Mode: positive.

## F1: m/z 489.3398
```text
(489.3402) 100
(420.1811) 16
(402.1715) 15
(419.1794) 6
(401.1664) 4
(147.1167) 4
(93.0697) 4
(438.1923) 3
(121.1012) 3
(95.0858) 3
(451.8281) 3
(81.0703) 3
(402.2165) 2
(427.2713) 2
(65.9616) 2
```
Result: Composition C24H50NaO8+; not identified further. This ion alone may not settle the call. It comes off at 317 s.

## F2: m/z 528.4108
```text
(89.0598) 100 = C4H9O2+
(133.0859) 61 = C6H13O3+
(85.1014) 19 = C6H13+
(177.1122) 17 = C8H17O4+
(71.0859) 16 = C5H11+
(57.0704) 14 = C4H9+
(371.2274) 9 = C16H35O9+
(87.0443) 5 = C4H7O2+
(141.1638) 4
(221.1392) 3
(73.0651) 3
(117.0912) 3
(99.1170) 2
```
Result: [M+NH4]+ of C26H54O9; probably CCCCCCCCCCOCCOCCOCCOCCOCCOCCOCCOCCO or a near isomer. Estimated probability 0.71. It comes off at 315 s.
Chance of each structure for C26H54O9 [M+NH4]+: CCCCCCCCCCOCCOCCOCCOCCOCCOCCOCCOCCO: 0.71 | none of these: 0.29

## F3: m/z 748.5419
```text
(89.0598) 100 = C4H9O2+
(133.0861) 45 = C6H13O3+
(87.0441) 22 = C4H7O2+
(105.0336) 22 = C7H5O+
(71.0859) 17 = C5H11+
(177.1136) 14
(85.1014) 13 = C6H13+
(57.0705) 12 = C4H9+
(610.7111) 9
(312.6590) 8
(184.0730) 8
(57.9213) 7
(401.1636) 7
(163.0758) 7 = C10H11O2+
(73.0651) 6 = C4H9O+
(54.0093) 5
```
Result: Tentatively CCCCCCCCCCOCCOCCOCCOCCOCCOCCOCCOCCOCCOCCOCCOCCOCCO or a related isomer (C36H74O14, [M+NH4]+). Class: Organooxygen compounds. Estimated probability 0.58. It comes off at 316 s.
Chance of each structure for C36H74O14 [M+NH4]+: CCCCCCCCCCOCCOCCOCCOCCOCCOCCOCCOCCOCCOCCOCCOCCOCCO: 0.58 | none of these: 0.42

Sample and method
Source: Homo sapiens
MS platform: Q Exactive
Method: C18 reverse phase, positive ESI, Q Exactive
Time: day 9
Material: skin swab
Treatment: bacteriophage therapy with antibiotics
Clinical group: Staphylococcus aureus device infection
Extract: ethanol-water (1:1)
Dataset: Bacteriophage
